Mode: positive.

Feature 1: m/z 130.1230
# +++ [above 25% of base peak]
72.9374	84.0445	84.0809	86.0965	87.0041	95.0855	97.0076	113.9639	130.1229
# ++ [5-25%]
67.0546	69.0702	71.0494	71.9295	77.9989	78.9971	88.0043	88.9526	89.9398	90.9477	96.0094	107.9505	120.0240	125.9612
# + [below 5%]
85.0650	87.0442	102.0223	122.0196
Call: Best ion formula, uncertain: C7H16NO+. The call may need more than this one scan. Some main peaks are unassigned, so the spectrum may be mixed. Retention 1.2 min.

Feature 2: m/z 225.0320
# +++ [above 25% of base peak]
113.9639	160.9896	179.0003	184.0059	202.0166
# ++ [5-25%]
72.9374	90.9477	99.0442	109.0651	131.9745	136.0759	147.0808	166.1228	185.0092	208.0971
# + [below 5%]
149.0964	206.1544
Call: Likely iron adduct ion: FeC8H13N2O2+. Retention 1.2 min.

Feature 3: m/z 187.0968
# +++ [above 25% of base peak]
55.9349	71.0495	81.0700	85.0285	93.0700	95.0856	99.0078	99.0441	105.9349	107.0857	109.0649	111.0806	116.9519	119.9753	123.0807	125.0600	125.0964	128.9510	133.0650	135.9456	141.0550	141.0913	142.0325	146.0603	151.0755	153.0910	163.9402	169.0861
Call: Best ion formula, uncertain: C9H15O4+. Retention 1.2 min.
Peaks:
  m/z 71.0495 C4H7O+
  m/z 81.0700 C6H9+
  m/z 85.0285 C4H5O2+
  m/z 93.0700 C7H9+ (loss of C2H6O4)
  m/z 95.0856 C7H11+ (loss of C2H4O4)
  m/z 99.0078 C4H3O3+ (loss of C5H12O)
  m/z 99.0441 C5H7O2+ (loss of C4H8O2)
  m/z 107.0857 C8H11+ (loss of CH4O4)
  m/z 109.0649 C7H9O+ (loss of C2H6O3)
  m/z 111.0806 C7H11O+ (loss of C2H4O3)
  m/z 123.0807 C8H11O+ (loss of CH2O2 + H2O)
  m/z 125.0600 C7H9O2+ (loss of C2H6O2)
  m/z 125.0964 C8H13O+ (loss of CH2O3)
  m/z 133.0650 C9H9O+ (loss of 3 H2O)
  m/z 141.0550 C7H9O3+ (loss of C2H6O)
  m/z 141.0913 C8H13O2+ (loss of CH2O2)
  m/z 151.0755 C9H11O2+ (loss of 2 H2O)
  m/z 169.0861 C9H13O3+ (loss of H2O)

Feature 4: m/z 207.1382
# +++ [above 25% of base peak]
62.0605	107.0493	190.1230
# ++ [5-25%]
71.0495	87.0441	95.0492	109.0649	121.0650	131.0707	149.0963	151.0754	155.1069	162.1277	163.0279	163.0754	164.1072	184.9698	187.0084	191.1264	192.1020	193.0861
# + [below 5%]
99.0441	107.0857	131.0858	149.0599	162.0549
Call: Best ion formula, uncertain: C13H19O2+. Some main peaks are unassigned, so the spectrum may be mixed. Retention 1.2 min.

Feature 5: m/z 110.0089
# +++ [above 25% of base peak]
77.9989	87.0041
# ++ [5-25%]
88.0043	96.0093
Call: Likely magnesium adduct ion: MgC3H4NO2+. Retention 1.3 min.

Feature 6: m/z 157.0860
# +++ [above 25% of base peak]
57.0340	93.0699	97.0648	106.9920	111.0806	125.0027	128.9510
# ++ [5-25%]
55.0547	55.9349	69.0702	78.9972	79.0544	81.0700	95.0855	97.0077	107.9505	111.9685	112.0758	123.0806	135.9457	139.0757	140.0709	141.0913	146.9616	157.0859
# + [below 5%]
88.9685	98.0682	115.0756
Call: Ion C8H13O3+, likely [M+H]+ of C8H12O3; structure open. Retention 1.3 min.
Peaks:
  m/z 55.0547 C4H7+
  m/z 57.0340 C3H5O+
  m/z 69.0702 C5H9+ (loss of C3H4O3)
  m/z 79.0544 C6H7+ (loss of C2H6O3)
  m/z 81.0700 C6H9+ (loss of C2H4O3)
  m/z 93.0699 C7H9+ (loss of CH2O2 + H2O)
  m/z 95.0855 C7H11+ (loss of CH2O3)
  m/z 97.0648 C6H9O+ (loss of C2H4O2)
  m/z 111.0806 C7H11O+ (loss of CH2O2)
  m/z 115.0756 C6H11O2+ (loss of C2H2O)
  m/z 139.0757 C8H11O2+ (loss of H2O)
  m/z 157.0859 C8H13O3+ precursor

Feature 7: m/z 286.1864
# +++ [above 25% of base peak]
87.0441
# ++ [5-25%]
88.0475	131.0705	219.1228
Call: Ion C11H28NO7+, likely [M+NH4]+ of C11H24O7; structure open. Retention 1.3 min.
Peaks:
  m/z 87.0441 C4H7O2+
  m/z 131.0705 C6H11O3+
  m/z 219.1228 C10H19O5+ (loss of CH9NO2)
Candidates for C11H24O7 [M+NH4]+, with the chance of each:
  15% COC(O)COCCOCCOCCOCCO
  85% not listed

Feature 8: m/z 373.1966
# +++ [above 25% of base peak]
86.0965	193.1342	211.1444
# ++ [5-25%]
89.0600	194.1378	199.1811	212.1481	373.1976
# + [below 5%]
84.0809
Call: Best ion formula, uncertain: C17H29N2O7+. Retention 1.3 min.
Peaks:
  m/z 84.0809 C5H10N+
  m/z 86.0965 C5H12N+
  m/z 89.0600 C4H9O2+
  m/z 193.1342 C11H17N2O+
  m/z 199.1811 C11H23N2O+
  m/z 211.1444 C11H19N2O2+
  m/z 373.1976 C17H29N2O7+ precursor

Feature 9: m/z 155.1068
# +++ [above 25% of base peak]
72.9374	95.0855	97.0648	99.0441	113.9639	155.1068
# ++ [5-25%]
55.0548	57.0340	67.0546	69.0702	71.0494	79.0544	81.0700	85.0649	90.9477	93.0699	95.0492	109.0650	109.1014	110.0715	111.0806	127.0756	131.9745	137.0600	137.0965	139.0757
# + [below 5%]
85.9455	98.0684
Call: Ion C9H15O2+, likely [M+H]+ of C9H14O2; structure open. Retention 1.3 min.
Peaks:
  m/z 55.0548 C4H7+
  m/z 57.0340 C3H5O+ (loss of C6H10O)
  m/z 67.0546 C5H7+ (loss of C4H8O2)
  m/z 69.0702 C5H9+ (loss of C4H6O2)
  m/z 71.0494 C4H7O+ (loss of C5H8O)
  m/z 79.0544 C6H7+ (loss of C3H8O2)
  m/z 81.0700 C6H9+ (loss of C3H6O2)
  m/z 85.0649 C5H9O+ (loss of C4H6O)
  m/z 93.0699 C7H9+ (loss of C2H6O2)
  m/z 95.0492 C6H7O+ (loss of C3H8O)
  m/z 95.0855 C7H11+ (loss of C2H4O2)
  m/z 97.0648 C6H9O+ (loss of C3H6O)
  m/z 99.0441 C5H7O2+ (loss of C4H8)
  m/z 109.0650 C7H9O+ (loss of C2H6O)
  m/z 109.1014 C8H13+ (loss of CH2O2)
  m/z 111.0806 C7H11O+ (loss of C2H4O)
  m/z 127.0756 C7H11O2+ (loss of C2H4)
  m/z 137.0965 C9H13O+ (loss of H2O)
  m/z 139.0757 C8H11O2+ (loss of CH4)
  m/z 155.1068 C9H15O2+ precursor

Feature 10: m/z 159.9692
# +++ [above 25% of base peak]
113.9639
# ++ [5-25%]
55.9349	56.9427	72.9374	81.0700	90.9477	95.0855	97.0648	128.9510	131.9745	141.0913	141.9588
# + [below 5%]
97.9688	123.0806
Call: Likely inorganic or metal-containing ion. Retention 1.3 min.

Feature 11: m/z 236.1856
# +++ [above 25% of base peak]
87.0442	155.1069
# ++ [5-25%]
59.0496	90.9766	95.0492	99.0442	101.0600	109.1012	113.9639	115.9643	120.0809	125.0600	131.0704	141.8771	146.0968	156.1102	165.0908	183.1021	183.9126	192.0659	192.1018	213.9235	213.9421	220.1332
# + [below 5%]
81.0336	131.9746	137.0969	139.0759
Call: Best ion formula, uncertain: C11H26NO4+. Retention 1.3 min.
Peaks:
  m/z 59.0496 C3H7O+
  m/z 81.0336 C5H5O+
  m/z 87.0442 C4H7O2+
  m/z 95.0492 C6H7O+
  m/z 99.0442 C5H7O2+
  m/z 101.0600 C5H9O2+
  m/z 109.1012 C8H13+
  m/z 120.0809 C8H10N+
  m/z 125.0600 C7H9O2+
  m/z 137.0969 C9H13O+ (loss of C2H13NO3)
  m/z 155.1069 C9H15O2+ (loss of C2H11NO2)

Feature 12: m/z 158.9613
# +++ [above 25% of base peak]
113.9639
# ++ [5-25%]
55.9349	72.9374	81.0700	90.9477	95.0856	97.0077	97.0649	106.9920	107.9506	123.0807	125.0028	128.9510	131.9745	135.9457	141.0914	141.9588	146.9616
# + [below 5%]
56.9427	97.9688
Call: Likely inorganic or metal-containing ion. Retention 1.3 min.

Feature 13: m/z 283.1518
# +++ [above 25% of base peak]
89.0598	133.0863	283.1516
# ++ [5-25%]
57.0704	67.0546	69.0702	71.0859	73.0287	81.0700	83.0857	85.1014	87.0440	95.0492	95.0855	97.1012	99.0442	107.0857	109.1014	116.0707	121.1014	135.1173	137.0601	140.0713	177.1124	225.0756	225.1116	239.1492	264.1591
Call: Best ion formula, uncertain: C13H24NaO5+. The call may need more than this one scan. Retention 1.3 min.
Peaks:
  m/z 57.0704 C4H9+
  m/z 67.0546 C5H7+
  m/z 69.0702 C5H9+
  m/z 71.0859 C5H11+
  m/z 73.0287 C3H5O2+
  m/z 81.0700 C6H9+
  m/z 83.0857 C6H11+
  m/z 85.1014 C6H13+
  m/z 87.0440 C4H7O2+
  m/z 89.0598 C4H9O2+
  m/z 95.0492 C6H7O+
  m/z 95.0855 C7H11+
  m/z 97.1012 C7H13+
  m/z 99.0442 C5H7O2+
  m/z 107.0857 C8H11+
  m/z 109.1014 C8H13+
  m/z 121.1014 C9H13+
  m/z 133.0863 C6H13O3+
  m/z 135.1173 C10H15+
  m/z 137.0601 C8H9O2+
  m/z 177.1124 C8H17O4+
  m/z 283.1516 C13H24NaO5+ precursor

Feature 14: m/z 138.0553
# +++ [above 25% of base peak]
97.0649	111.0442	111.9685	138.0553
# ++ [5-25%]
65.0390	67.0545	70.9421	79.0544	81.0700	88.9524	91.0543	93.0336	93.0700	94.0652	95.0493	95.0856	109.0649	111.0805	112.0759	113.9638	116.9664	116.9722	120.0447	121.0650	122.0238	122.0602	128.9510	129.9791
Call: Best ion formula, uncertain: C7H8NO2+. Retention 1.4 min.

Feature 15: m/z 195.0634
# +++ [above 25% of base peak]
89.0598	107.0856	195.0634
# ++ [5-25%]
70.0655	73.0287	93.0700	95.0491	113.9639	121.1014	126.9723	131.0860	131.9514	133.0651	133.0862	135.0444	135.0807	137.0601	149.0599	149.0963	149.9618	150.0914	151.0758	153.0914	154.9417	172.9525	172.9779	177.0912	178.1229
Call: Best ion formula, uncertain: C8H12NaO4+. Another ion of the same compound would help confirm this. Retention 1.4 min.
Peaks:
  m/z 73.0287 C3H5O2+
  m/z 89.0598 C4H9O2+
  m/z 93.0700 C7H9+
  m/z 95.0491 C6H7O+
  m/z 135.0444 C8H7O2+ (loss of H5NaO2)
  m/z 137.0601 C8H9O2+ (loss of H3NaO2)
  m/z 195.0634 C8H12NaO4+ precursor

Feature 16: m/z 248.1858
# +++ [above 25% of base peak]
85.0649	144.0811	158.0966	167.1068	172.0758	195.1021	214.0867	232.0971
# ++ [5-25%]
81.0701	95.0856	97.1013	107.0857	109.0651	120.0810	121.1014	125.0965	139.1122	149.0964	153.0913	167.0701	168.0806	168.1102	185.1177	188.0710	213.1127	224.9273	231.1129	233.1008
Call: Ion C12H26NO4+, likely [M+NH4]+ of C12H22O4; structure open. Retention 1.4 min.
Peaks:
  m/z 81.0701 C6H9+
  m/z 85.0649 C5H9O+
  m/z 95.0856 C7H11+
  m/z 97.1013 C7H13+
  m/z 107.0857 C8H11+
  m/z 109.0651 C7H9O+
  m/z 121.1014 C9H13+
  m/z 125.0965 C8H13O+
  m/z 139.1122 C9H15O+
  m/z 149.0964 C10H13O+ (loss of C2H13NO3)
  m/z 153.0913 C9H13O2+ (loss of C3H13NO2)
  m/z 167.1068 C10H15O2+ (loss of C2H11NO2)
  m/z 185.1177 C10H17O3+ (loss of C2H9NO)

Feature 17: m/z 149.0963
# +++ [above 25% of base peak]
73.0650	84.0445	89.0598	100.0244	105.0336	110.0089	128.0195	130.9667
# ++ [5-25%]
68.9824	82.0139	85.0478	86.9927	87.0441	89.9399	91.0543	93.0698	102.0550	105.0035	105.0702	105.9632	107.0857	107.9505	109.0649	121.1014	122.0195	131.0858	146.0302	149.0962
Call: Best ion formula, uncertain: C10H13O+. Some main peaks are unassigned, so the spectrum may be mixed. Retention 1.4 min.

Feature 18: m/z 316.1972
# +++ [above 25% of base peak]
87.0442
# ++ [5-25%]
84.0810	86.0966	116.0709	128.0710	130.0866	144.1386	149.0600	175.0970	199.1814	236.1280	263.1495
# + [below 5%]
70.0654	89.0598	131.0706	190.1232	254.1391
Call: Fragments with one fitting formula: 116.0709 C5H10NO2+, 87.0442 C4H7O2+, 86.0966 C5H12N+, 84.0810 C5H10N+. Formula: undetermined. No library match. Retention 1.4 min.

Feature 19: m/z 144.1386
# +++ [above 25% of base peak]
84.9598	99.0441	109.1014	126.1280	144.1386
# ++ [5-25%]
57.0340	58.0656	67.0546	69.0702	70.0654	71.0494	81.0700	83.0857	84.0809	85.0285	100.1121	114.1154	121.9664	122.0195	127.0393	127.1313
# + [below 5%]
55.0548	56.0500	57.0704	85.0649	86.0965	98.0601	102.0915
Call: Ion C8H18NO+, likely [M+H]+ of C8H17NO; structure open. Retention 1.4 min.
Peaks:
  m/z 55.0548 C4H7+ (loss of C4H11NO)
  m/z 56.0500 C3H6N+ (loss of C5H12O)
  m/z 57.0340 C3H5O+ (loss of C5H13N)
  m/z 57.0704 C4H9+ (loss of C4H9NO)
  m/z 58.0656 C3H8N+ (loss of C5H10O)
  m/z 67.0546 C5H7+ (loss of C3H11NO)
  m/z 69.0702 C5H9+ (loss of C3H9NO)
  m/z 70.0654 C4H8N+ (loss of C4H10O)
  m/z 71.0494 C4H7O+ (loss of C4H11N)
  m/z 81.0700 C6H9+ (loss of C2H9NO)
  m/z 83.0857 C6H11+ (loss of C2H7NO)
  m/z 84.0809 C5H10N+ (loss of C3H8O)
  m/z 85.0649 C5H9O+ (loss of C3H9N)
  m/z 86.0965 C5H12N+ (loss of C3H6O)
  m/z 100.1121 C6H14N+ (loss of C2H4O)
  m/z 102.0915 C5H12NO+ (loss of C3H6)
  m/z 109.1014 C8H13+ (loss of H2O + NH3)
  m/z 126.1280 C8H16N+ (loss of H2O)
  m/z 144.1386 C8H18NO+ precursor

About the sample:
Organism or sample type: Homo sapiens
MS platform: Q Exactive
Study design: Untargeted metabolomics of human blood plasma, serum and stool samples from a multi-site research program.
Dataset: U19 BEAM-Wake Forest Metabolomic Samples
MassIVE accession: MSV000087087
